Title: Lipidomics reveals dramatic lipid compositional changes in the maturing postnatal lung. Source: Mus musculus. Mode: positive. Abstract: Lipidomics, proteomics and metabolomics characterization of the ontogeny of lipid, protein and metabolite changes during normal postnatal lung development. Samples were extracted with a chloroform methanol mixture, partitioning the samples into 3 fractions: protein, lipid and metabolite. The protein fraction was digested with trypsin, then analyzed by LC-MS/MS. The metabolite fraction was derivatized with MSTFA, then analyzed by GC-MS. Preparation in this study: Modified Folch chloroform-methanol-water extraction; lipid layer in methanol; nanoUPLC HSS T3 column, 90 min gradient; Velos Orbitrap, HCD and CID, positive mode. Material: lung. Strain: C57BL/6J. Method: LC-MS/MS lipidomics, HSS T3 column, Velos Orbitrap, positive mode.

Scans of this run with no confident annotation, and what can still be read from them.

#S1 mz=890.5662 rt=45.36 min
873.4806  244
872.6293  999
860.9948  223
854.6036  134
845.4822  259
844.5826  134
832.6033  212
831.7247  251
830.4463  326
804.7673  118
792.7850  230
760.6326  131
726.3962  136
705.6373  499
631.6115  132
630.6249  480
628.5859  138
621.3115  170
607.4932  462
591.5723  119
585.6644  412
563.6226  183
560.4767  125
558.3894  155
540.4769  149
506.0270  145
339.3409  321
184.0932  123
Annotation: Tentative composition C46H85NO13P+. This scan alone may not settle the call. Much of the strong signal is not assigned to this ion.

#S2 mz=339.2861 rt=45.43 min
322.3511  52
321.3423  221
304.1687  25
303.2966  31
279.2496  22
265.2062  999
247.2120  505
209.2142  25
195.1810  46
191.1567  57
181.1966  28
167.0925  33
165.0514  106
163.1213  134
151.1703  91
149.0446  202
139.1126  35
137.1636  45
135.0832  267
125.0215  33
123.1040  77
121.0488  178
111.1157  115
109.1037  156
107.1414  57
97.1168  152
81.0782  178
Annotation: Ion formula C21H39O3+; adduct and structure open. This scan alone may not settle the call. Much of the strong signal is not assigned to this ion.

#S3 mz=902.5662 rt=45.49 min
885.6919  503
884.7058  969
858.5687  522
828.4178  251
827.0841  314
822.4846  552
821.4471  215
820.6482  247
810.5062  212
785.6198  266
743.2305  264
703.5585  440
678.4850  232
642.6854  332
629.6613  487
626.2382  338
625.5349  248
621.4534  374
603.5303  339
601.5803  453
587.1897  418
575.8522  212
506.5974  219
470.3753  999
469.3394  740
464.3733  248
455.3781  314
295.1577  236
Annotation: Tentative composition C47H85NO13P+. Another ion of the same compound would help confirm this.
